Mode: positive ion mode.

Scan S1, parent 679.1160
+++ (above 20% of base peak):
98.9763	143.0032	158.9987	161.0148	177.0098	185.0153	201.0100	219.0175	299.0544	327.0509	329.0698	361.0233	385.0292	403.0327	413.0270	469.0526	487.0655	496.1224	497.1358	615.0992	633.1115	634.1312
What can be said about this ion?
Losses from the precursor: CH2O2 to 633.1115, CH2O2 + H2O to 615.0992. Observed at 2.7 min.

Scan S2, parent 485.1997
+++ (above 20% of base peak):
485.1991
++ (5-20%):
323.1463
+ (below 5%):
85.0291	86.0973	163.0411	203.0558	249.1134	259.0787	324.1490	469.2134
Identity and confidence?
Losses from the precursor: C6H10O5 to 323.1463. Fragments with one fitting formula: 86.0973 C5H12N+, 85.0291 C4H5O2+. Observed at 2.7 min.

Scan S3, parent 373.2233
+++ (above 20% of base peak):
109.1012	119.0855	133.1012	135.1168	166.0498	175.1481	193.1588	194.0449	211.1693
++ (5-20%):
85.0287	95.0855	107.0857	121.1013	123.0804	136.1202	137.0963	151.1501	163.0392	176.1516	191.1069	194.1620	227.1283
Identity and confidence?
C19H33O7+; most likely C19H32O7 as [M+H]+. No structure assigned. Class: Fatty Acyls. (p = 0.96). Observed at 2.7 min.
Peak formulas, by exact mass: 227.1283: C12H19O4+ loss of C7H14O3; 211.1693: C13H23O2+ loss of C6H10O5; 193.1588: C13H21O+ loss of C6H12O6; 191.1069: C12H15O2+ loss of C7H18O5; 175.1481: C13H19+ loss of C6H14O7; 163.0392: C9H7O3+; 137.0963: C9H13O+; 135.1168: C10H15+; 133.1012: C10H13+; 123.0804: C8H11O+; 121.1013: C9H13+; 119.0855: C9H11+; 109.1012: C8H13+; 107.0857: C8H11+; 95.0855: C7H11+; 85.0287: C4H5O2+
Structure candidates for C19H32O7 [M+H]+, most likely first: CC1=CC(=O)CC(C)(C)C1CCC(C)OC1OC(CO)C(O)C(O)C1O 12%; something else 88%

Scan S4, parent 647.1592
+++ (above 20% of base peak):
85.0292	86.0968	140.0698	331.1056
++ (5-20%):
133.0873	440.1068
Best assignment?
Fragments with one fitting formula: 86.0968 C5H12N+, 85.0292 C4H5O2+. Often a marker: 86.0968 (leucine or isoleucine immonium); isomers are possible. Observed at 2.7 min.

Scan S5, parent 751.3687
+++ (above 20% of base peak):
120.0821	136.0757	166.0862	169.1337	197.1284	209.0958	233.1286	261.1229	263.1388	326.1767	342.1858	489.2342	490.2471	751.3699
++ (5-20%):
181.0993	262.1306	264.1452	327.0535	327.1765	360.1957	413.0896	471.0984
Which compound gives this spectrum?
[M+H]+ of C38H50N6O10; probably CC(C)C(NC(=O)C1CCCN1C(=O)C(N)Cc1ccc(O)cc1)C(=O)NC(CCC(=O)O)C(=O)N1CCCC1C(=O)NC(Cc1ccccc1)C(=O)O or a near isomer. Class: Carboxylic acids and derivatives. (p = 0.78). Observed at 2.7 min.
Peak formulas, by exact mass: 751.3699: precursor; 490.2471: C27H32N5O4+; 489.2342: C24H33N4O7+; 326.1767: C20H24NO3+; 263.1388: C14H19N2O3+; 262.1306: C12H16N5O2+; 261.1229: C14H17N2O3+; 233.1286: C13H17N2O2+; 209.0958: C15H13O+; 197.1284: C10H17N2O2+; 169.1337: C9H17N2O+; 166.0862: C9H12NO2+; 136.0757: C8H10NO+
Structure candidates for C38H50N6O10 [M+H]+, most likely first: CC(C)C(NC(=O)C1CCCN1C(=O)C(N)Cc1ccc(O)cc1)C(=O)NC(CCC(=O)O)C(=O)N1CCCC1C(=O)NC(Cc1ccccc1)C(=O)O 78%; something else 22%

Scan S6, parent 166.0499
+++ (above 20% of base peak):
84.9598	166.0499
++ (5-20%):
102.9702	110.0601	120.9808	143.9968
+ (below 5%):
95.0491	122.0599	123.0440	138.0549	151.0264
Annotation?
Likely calcium adduct ion: CaC2H12N3O3+. (p = 0.59). Observed at 2.7 min.

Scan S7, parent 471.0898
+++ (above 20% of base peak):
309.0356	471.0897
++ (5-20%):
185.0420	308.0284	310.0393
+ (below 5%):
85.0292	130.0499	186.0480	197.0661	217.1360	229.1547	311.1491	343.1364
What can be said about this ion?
[M+Na]+ of C21H20O11; probably Kaempferol-3-O-glucoside, O=c1c(OC2OC(CO)C(O)C(O)C2O)c(-c2ccc(O)cc2)oc2cc(O)cc(O)c12 or a near isomer. Class: Flavonoids. (p = 0.81). Observed at 2.7 min.
Peak formulas, by exact mass: 471.0897: precursor; 309.0356: C15H10NaO6+ loss of C6H10O5; 308.0284: C15H9NaO6+•; 185.0420: C6H10NaO5+; 85.0292: C4H5O2+
Structure candidates for C21H20O11 [M+Na]+, most likely first: Kaempferol-3-O-glucoside, O=c1c(OC2OC(CO)C(O)C(O)C2O)c(-c2ccc(O)cc2)oc2cc(O)cc(O)c12 81%; kaempferol 3-O-glucofuranoside, O=c1c(OC2OC(C(O)CO)C(O)C2O)c(-c2ccc(O)cc2)oc2cc(O)cc(O)c12 4%; something else 15%

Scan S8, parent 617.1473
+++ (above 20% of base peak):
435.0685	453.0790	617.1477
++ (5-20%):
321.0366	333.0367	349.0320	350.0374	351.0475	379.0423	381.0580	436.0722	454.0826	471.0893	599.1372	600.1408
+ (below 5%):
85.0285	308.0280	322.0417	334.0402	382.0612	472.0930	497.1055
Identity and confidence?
[M+Na]+ of C27H30O15; probably 2''-O-rhamnosylisoorietin, CC1OC(OC2C(c3c(O)cc4oc(-c5ccc(O)c(O)c5)cc(=O)c4c3O)OC(CO)C(O)C2O)C(O)C(O)C1O or a near isomer. (p = 0.85). Observed at 2.7 min.
Peak formulas, by exact mass: 617.1477: precursor; 599.1372: C27H28NaO14+ loss of H2O; 471.0893: C21H20NaO11+ loss of C6H10O4; 453.0790: C21H18NaO10+ loss of C6H12O5; 435.0685: C21H16NaO9+ loss of C6H14O6; 381.0580: C18H14NaO8+; 379.0423: C18H12NaO8+; 351.0475: C17H12NaO7+; 349.0320: C17H10NaO7+; 333.0367: C17H10NaO6+; 321.0366: C16H10NaO6+; 85.0285: C4H5O2+
Structure candidates for C27H30O15 [M+Na]+, most likely first: 2''-O-rhamnosylisoorietin, CC1OC(OC2C(c3c(O)cc4oc(-c5ccc(O)c(O)c5)cc(=O)c4c3O)OC(CO)C(O)C2O)C(O)C(O)C1O 33%; Orientin 2''-O-rhamnoside, CC1OC(OC2C(c3c(O)cc(O)c4c(=O)cc(-c5ccc(O)c(O)c5)oc34)OC(CO)C(O)C2O)C(O)C(O)C1O 4%; something else 63%

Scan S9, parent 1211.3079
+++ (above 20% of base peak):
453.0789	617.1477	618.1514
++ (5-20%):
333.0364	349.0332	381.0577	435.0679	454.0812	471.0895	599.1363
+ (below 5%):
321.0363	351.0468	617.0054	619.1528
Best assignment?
The ion is C54H60NaO30+. Some main peaks are unassigned, so the spectrum may be mixed. Observed at 2.8 min.

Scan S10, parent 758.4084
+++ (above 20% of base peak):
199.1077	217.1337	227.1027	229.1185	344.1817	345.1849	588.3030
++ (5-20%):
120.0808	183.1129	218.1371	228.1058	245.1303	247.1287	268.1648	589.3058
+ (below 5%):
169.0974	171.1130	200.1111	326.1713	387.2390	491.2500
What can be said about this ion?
C37H56N7O10+; most likely C37H55N7O10 as [M+H]+. No structure assigned. Class: Carboxylic acids and derivatives. (p = 0.87). Observed at 2.8 min.
Peak formulas, by exact mass: 588.3030: C29H42N5O8+ loss of C8H14N2O2; 268.1648: C13H22N3O3+; 247.1287: C10H19N2O5+; 217.1337: C13H17N2O+; 199.1077: C9H15N2O3+; 183.1129: C9H15N2O2+; 171.1130: C8H15N2O2+; 169.0974: C8H13N2O2+; 120.0808: C8H10N+
Structure candidates for C37H55N7O10 [M+H]+, most likely first: CC(NC(=O)C(N)C(C)C)C(=O)N1CCCC1C(=O)NC(Cc1ccccc1)C(=O)N1CCCC1C(=O)NC(CCC(=O)O)C(=O)NC(C(=O)O)C(C)C (in silico) 22%; something else 78%

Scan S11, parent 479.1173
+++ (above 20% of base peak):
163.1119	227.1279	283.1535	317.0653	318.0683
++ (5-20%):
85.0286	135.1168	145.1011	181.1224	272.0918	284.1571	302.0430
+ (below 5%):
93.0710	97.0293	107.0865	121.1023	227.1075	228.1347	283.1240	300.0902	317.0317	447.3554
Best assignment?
The ion is C22H23O12+. Observed at 2.8 min.

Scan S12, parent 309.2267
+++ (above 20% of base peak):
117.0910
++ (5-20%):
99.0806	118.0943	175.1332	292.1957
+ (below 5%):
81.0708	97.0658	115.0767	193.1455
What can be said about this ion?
[M+H]+ of C15H32O6; a weak lead is PPG (5), CC(O)COC(C)COC(C)COC(C)COC(C)CO or something close to it. Class: Organooxygen compounds. (p = 0.52). Observed at 2.8 min.
Peak formulas, by exact mass: 175.1332: C9H19O3+ loss of C6H14O3; 117.0910: C6H13O2+ loss of C9H20O4; 99.0806: C6H11O+
Structure candidates for C15H32O6 [M+H]+, most likely first: PPG (5), CC(O)COC(C)COC(C)COC(C)COC(C)CO 24%; OCCCOCCCOCCCOCCCOCCCO 9%; CC(O)COCC(C)OC(C)COCC(C)OC(C)CO 3%; something else 64%

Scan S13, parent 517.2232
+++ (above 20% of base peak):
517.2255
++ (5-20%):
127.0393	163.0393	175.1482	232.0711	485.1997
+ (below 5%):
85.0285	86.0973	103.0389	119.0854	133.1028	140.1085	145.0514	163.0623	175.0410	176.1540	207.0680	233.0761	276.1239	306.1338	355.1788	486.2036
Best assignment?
Fragments with one fitting formula: 127.0393 C6H7O3+, 119.0854 C9H11+, 103.0389 C4H7O3+, 86.0973 C5H12N+, 85.0285 C4H5O2+. Observed at 2.8 min.

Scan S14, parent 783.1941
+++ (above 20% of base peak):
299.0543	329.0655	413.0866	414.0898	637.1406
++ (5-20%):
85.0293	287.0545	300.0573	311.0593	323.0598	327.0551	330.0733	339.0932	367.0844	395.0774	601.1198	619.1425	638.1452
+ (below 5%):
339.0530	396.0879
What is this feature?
C34H39O21+; most likely C34H38O21 as [M+H]+. No structure assigned. (p = 0.87). Observed at 2.9 min.
Peak formulas, by exact mass: 637.1406: C28H29O17+ loss of C6H10O4; 619.1425: C32H27O13+ loss of C2H12O8; 601.1198: C28H25O15+ loss of C6H14O6; 413.0866: C21H17O9+; 395.0774: C21H15O8+; 339.0932: C12H19O11+; 329.0655: C17H13O7+; 327.0551: C10H15O12+; 323.0598: C11H15O11+; 311.0593: C10H15O11+; 299.0543: C16H11O6+; 287.0545: C15H11O6+; 85.0293: C4H5O2+

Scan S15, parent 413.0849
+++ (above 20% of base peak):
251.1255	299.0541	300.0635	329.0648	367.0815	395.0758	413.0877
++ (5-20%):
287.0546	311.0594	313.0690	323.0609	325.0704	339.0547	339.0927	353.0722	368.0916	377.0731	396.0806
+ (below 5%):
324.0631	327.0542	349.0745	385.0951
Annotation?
Best ion formula, uncertain: C21H17O9+. (p = 0.63). Observed at 2.9 min.
Peak formulas, by exact mass: 413.0877: precursor; 395.0758: C21H15O8+ loss of H2O; 367.0815: C20H15O7+ loss of CH2O2; 329.0648: C17H13O7+ loss of C4H4O2; 325.0704: C18H13O6+ loss of C3H4O3; 313.0690: C17H13O6+ loss of C4H4O3; 300.0635: C16H12O6+•; 299.0541: C16H11O6+ loss of C5H6O3; 287.0546: C15H11O6+ loss of C6H6O3

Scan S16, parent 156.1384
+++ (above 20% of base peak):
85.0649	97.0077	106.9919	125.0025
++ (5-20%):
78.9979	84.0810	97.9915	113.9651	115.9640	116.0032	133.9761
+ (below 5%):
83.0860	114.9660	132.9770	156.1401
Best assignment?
Best ion formula, uncertain: C9H18NO+. Possibly formed in the source. Some main peaks are unassigned, so the spectrum may be mixed. Observed at 2.9 min.

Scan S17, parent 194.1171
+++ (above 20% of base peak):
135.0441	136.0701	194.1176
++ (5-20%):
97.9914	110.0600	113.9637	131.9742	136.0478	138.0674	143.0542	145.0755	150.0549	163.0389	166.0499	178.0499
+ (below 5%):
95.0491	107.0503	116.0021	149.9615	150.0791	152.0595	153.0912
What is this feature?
Best ion formula, uncertain: C11H16NO2+. Observed at 2.9 min.

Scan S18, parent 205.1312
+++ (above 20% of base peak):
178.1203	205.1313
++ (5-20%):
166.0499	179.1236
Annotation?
Best ion formula, uncertain: C10H18N2NaO+. (p = 0.84). Observed at 2.9 min.
Peak formulas, by exact mass: 205.1313: precursor; 178.1203: C9H17NNaO+ loss of HCN

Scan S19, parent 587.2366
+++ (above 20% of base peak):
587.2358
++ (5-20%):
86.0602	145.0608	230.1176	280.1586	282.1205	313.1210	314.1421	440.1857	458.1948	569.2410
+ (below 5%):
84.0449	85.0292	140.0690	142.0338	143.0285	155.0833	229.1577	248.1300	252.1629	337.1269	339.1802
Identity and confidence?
Losses from the precursor: C5H7NO3 to 458.1948. Fragments with one fitting formula: 145.0608 C5H9N2O3+, 86.0602 C4H8NO+, 85.0292 C4H5O2+, 84.0449 C4H6NO+. Observed at 2.9 min.

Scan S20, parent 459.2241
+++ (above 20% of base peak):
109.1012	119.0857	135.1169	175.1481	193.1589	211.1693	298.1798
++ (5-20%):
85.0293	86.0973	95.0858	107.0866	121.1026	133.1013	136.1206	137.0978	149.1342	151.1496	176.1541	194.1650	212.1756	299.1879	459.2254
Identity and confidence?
Losses from the precursor: C12H20O10 to 135.1169. Fragments with one fitting formula: 135.1169 C10H15+, 133.1013 C10H13+, 119.0857 C9H11+, 109.1012 C8H13+, 95.0858 C7H11+, 86.0973 C5H12N+, 85.0293 C4H5O2+. Observed at 2.9 min.

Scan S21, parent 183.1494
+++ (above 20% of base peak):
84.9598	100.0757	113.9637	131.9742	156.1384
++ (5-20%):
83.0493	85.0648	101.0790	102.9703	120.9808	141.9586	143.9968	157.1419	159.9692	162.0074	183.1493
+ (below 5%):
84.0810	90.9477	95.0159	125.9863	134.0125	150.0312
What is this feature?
The ion is C10H19N2O+. This scan alone may not settle the call. Some main peaks are unassigned, so the spectrum may be mixed. Observed at 3.0 min.

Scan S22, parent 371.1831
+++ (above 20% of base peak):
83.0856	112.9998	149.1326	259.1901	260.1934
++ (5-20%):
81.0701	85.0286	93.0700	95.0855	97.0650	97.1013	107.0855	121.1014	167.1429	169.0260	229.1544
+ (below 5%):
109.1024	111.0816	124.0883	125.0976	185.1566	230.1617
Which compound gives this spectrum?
Best ion formula, uncertain: C20H28NaO5+. This spectrum alone may not be enough to confirm it. Observed at 3.0 min.

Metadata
Organism or sample type: Zea mays with Bacillus subtilis
Acquired on: Q-Exactive
Preparation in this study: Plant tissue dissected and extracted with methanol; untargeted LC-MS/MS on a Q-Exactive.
Treatment: Bacillus subtilis inoculation
Material: corn plant tissue
Extract: methanol
Study: Corn-Bacillus Interaction V
MassIVE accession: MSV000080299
